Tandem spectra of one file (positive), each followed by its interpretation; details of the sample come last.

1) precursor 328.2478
57.0702 58 C4H9+
67.0544 51 C5H7+
81.0700 58 C6H9+
83.0856 41 C6H11+
95.0858 62 C7H11+
107.0857 42 C8H11+
109.1015 77 C8H13+
113.0964 38 C7H13O+
121.1015 56 C9H13+
133.1015 46 C10H13+
149.0966 56 C10H13O+
156.1023 42 C8H14NO2+
173.1178 45 C9H17O3+
208.9298 40
247.2060 48 C17H27O+ (CH7NO3 lost)
275.2009 100 C18H27O2+ (2 H2O + NH3 lost)
293.2113 52 C18H29O3+ (H2O + NH3 lost)
328.2502 36 C18H34NO4+ precursor
Annotation: Best ion formula, uncertain: C18H34NO4+. Estimated probability 0.87. RT 1058 s.

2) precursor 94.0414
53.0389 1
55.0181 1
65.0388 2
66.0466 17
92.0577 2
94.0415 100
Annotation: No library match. No confident formula. Losses from the precursor: CO to 66.0466. By mass alone: 65.0388 C5H5+. RT 1056 s.

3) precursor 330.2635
81.0700 34 C6H9+
93.0702 20 C7H9+
95.0857 25 C7H11+
107.0857 27 C8H11+
109.1014 28 C8H13+
121.1013 33 C9H13+
123.1170 18 C9H15+
133.1013 21 C10H13+
135.1170 30 C10H15+
147.1172 19 C11H15+
149.1328 18 C11H17+
165.1277 27 C11H17O+
177.1277 18 C12H17O+
178.1312 34
187.1333 20 C10H19O3+
205.1226 19
206.1259 53
277.2163 100 C18H29O2+ (2 H2O + NH3 lost)
Annotation: Ion C18H36NO4+, likely [M+NH4]+ of C18H32O4; structure open. Estimated probability 0.76. RT 1038 s.

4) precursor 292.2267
81.0700 21 C6H9+
85.1013 25 C6H13+
95.0857 22 C7H11+
97.0650 19 C6H9O+
107.0856 19 C8H11+
113.0962 25 C7H13O+
121.1013 23 C9H13+
145.1013 29 C11H13+
149.0963 27 C10H13O+
151.1119 23 C10H15O+
163.1119 77 C11H15O+
165.1276 56 C11H17O+
177.1276 23 C12H17O+
191.1432 19 C13H19O+
247.2059 19 C17H27O+ (CH3NO lost)
257.1902 21 C18H25O+ (H2O + NH3 lost)
275.2006 100 C18H27O2+ (NH3 lost)
292.2271 48 C18H30NO2+ precursor
Annotation: Best ion formula, uncertain: C18H30NO2+. This scan alone may not settle the call. Estimated probability 0.77. RT 1056 s.

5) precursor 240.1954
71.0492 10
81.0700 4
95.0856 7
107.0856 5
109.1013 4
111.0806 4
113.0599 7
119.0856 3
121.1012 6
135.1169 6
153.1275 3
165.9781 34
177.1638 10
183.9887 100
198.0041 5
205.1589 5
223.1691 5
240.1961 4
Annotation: Best ion formula, uncertain: C14H26NO2+. Much of the strong signal is not assigned to this ion. RT 1037 s.

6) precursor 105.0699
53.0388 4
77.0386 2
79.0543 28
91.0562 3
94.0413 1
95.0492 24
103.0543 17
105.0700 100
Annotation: The ion is C8H9+. RT 1048 s.

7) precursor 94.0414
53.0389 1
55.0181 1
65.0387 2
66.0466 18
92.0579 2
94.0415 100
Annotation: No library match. No confident formula. Losses from the precursor: CO to 66.0466. By mass alone: 65.0387 C5H5+. RT 1067 s.

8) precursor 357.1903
95.0855 7 C7H11+
109.1012 5 C8H13+
119.0856 4 C9H11+
121.1014 4 C9H13+
135.0805 4 C9H11O+
149.0962 5 C10H13O+
163.1117 13 C11H15O+
177.1276 58 C12H17O+
187.1119 4 C13H15O+
191.1068 29 C12H15O2+
205.1225 100 C13H17O2+
219.1381 6 C14H19O2+
233.1174 14
237.1488 22 C14H21O3+
265.1436 29 C15H21O4+ (C3H8O3 lost)
339.1583 5
339.1950 7
339.2325 4
Annotation: Best ion formula, uncertain: C18H29O7+. Estimated probability 0.65. RT 1051 s.

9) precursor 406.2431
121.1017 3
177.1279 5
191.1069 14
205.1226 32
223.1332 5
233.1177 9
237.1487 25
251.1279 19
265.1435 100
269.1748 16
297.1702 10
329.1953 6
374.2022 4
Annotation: Ion C19H36NO8+, likely [M+NH4]+ of C19H32O8; structure open. Much of the strong signal is not assigned to this ion. RT 1050 s.

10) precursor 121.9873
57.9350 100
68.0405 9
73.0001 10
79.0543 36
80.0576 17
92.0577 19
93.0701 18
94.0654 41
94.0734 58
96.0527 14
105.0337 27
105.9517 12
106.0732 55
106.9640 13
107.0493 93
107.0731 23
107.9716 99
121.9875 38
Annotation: Reads as inorganic or metal-containing ion. This scan alone may not settle the call. Estimated probability 0.78. RT 1066 s.

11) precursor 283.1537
57.0702 17 C4H9+
81.0700 22 C6H9+
95.0857 21 C7H11+
107.0856 19 C8H11+
109.1014 24 C8H13+
121.1013 25 C9H13+
125.0963 19 C8H13O+
135.1169 26 C10H15+
149.0961 16 C10H13O+
163.1119 89 C11H15O+
191.1068 100 C12H15O2+ (C3H8O3 lost)
223.1331 25 C13H19O3+ (C2H4O2 lost)
223.1482 14
227.1071 21
237.1641 28
251.1283 17 C14H19O4+ (CH4O lost)
265.1242 14
265.1588 34
Annotation: Ion C15H23O5+, likely [M+H]+ of C15H22O5; structure open. This scan alone may not settle the call. Estimated probability 0.75. RT 1060 s.

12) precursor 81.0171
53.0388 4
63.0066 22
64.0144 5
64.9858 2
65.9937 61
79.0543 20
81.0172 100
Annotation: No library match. No confident formula. Losses from the precursor: H2O to 63.0066. RT 1063 s.

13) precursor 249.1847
59.0494 9 C3H7O+
95.0856 9 C7H11+
119.0857 10 C9H11+
121.1012 14 C9H13+
133.1012 12 C10H13+
147.1169 13 C11H15+
151.1119 9 C10H15O+ (C6H10O lost)
161.0962 25 C11H13O+ (C5H12O lost)
173.1326 13 C13H17+ (C3H8O2 lost)
179.0704 13
187.1483 13 C14H19+ (C2H6O2 lost)
189.0911 14
189.1275 19 C13H17O+ (C3H8O lost)
189.1639 27 C14H21+ (C2H4O2 lost)
191.1431 15 C13H19O+ (C3H6O lost)
231.1382 33
231.1744 81 C16H23O+ (H2O lost)
249.1848 100 C16H25O2+ precursor
Annotation: Ion C16H25O2+, likely [M+H]+ of C16H24O2; structure open. Estimated probability 0.77. RT 1051 s.

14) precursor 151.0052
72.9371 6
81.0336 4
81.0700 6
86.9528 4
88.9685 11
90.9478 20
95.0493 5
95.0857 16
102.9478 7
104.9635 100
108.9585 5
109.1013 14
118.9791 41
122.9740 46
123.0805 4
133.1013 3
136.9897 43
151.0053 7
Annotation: Reads as inorganic or metal-containing ion. Estimated probability 0.80. RT 1061 s.

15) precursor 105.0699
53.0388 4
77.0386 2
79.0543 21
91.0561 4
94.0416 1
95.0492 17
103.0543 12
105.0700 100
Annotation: The ion is C8H9+. RT 1070 s.

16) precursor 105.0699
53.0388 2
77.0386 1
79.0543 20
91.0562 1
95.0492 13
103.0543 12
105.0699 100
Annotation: The ion is C8H9+. RT 1037 s.

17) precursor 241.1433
93.0701 42 C7H9+
107.0857 99 C8H11+
121.0651 37 C8H9O+
121.1013 22 C9H13+
135.0805 76 C9H11O+
143.0856 34 C11H11+ (C2H10O4 lost)
149.0600 49
157.1015 45 C12H13+ (CH8O4 lost)
163.0755 64 C10H11O2+ (C3H10O2 lost)
171.0806 24 C12H11O+ (CH10O3 lost)
171.1169 76
173.1327 37
181.1226 27 C11H17O2+ (C2H4O2 lost)
185.1327 100
199.1119 24
199.1483 59
213.1277 85
241.1420 83 C13H21O4+ precursor
Annotation: Best ion formula, uncertain: C13H21O4+. Estimated probability 0.64. RT 1065 s.

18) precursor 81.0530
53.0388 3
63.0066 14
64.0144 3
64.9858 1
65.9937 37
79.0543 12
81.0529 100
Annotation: Best ion formula, uncertain: C5H6N+. What was isolated is the M+1 isotope of that ion. RT 1063 s.

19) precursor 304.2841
56.0497 15 C3H6N+
57.0701 17 C4H9+
58.0654 25 C3H8N+
60.0446 3
71.0856 17 C5H11+
74.0601 36 C3H8NO+
85.1013 11 C6H13+
86.0601 8 C4H8NO+
91.0543 15 C7H7+
118.0863 7 C5H12NO2+
122.0813 100 C4H12NO3+
212.2373 13 C14H30N+ (C3H8O3 lost)
256.2638 5 C16H34NO+ (CH4O2 lost)
304.2847 68 C17H38NO3+ precursor
Annotation: Tentatively N,N-bis(2-hydroxyethyl)tridecan-1-amine oxide, CCCCCCCCCCCCC[N+]([O-])(CCO)CCO or a related isomer (C17H37NO3, [M+H]+). Estimated probability 0.51. RT 1068 s.
Candidates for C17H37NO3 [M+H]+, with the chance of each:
  0.51 N,N-bis(2-hydroxyethyl)tridecan-1-amine oxide, CCCCCCCCCCCCC[N+]([O-])(CCO)CCO
  0.03 CCCCCCCCCCCC(C)[N+]([O-])(CCO)CCO (in silico)
  0.46 other

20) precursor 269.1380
81.0699 15 C6H9+
93.0700 11 C7H9+
107.0856 75 C8H11+
113.0961 14 C7H13O+
119.0857 11 C9H11+
121.1012 31 C9H13+
135.0806 59 C9H11O+
149.0962 14 C10H13O+
149.1327 25 C11H17+
159.1171 11 C12H15+
163.0755 75 C10H11O2+
167.1069 14 C10H15O2+
177.1276 100 C12H17O+ (C2H4O4 lost)
181.1226 26 C11H17O2+ (C3H4O3 lost)
205.1220 35 C13H17O2+ (CH2O2 + H2O lost)
223.1483 13
241.1597 10
269.1362 13 C14H21O5+ precursor
Annotation: Best ion formula, uncertain: C14H21O5+. Estimated probability 0.65. RT 1041 s.

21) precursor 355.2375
86.0600 5 C4H8NO+
91.0576 4
98.0602 51 C5H8NO+
98.0966 3
112.0758 14 C6H10NO+
124.0759 87 C7H10NO+
157.1013 5 C12H13+
159.1170 100 C12H15+
166.1229 7 C10H16NO+
185.1327 75 C14H17+
209.1288 10 C11H17N2O2+
270.1853 34 C18H24NO+ (C4H7NO lost)
337.1793 3
355.2395 23 C22H31N2O2+ precursor
Annotation: Best ion formula, uncertain: C22H31N2O2+. Estimated probability 0.77. RT 1061 s.

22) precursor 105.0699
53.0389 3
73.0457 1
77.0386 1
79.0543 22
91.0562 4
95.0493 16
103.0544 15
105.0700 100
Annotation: The ion is C8H9+. RT 1060 s.

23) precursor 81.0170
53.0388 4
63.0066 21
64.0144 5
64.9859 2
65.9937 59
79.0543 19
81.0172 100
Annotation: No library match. No confident formula. Losses from the precursor: H2O to 63.0066. RT 1038 s.

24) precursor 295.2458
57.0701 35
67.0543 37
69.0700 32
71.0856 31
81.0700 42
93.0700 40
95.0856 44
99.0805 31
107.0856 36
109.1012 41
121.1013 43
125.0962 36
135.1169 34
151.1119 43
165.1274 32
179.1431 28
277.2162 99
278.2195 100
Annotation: The ion is C18H32NO2+. What was isolated is the M+1 isotope of that ion. Estimated probability 0.98. RT 1064 s.

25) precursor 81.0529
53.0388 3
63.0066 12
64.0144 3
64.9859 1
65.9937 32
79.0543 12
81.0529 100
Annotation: Best ion formula, uncertain: C5H6N+. What was isolated is the M+1 isotope of that ion. RT 1040 s.

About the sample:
Mass spectrometer: Q Exactive HF
Sample metadata: method: LC-HRMS Q Exactive HF, positive mode; extract: solid-phase extraction (HLB disk), acetonitrile/water 10:90; material: river surface water; setting: river, Luxembourg monitoring
Study: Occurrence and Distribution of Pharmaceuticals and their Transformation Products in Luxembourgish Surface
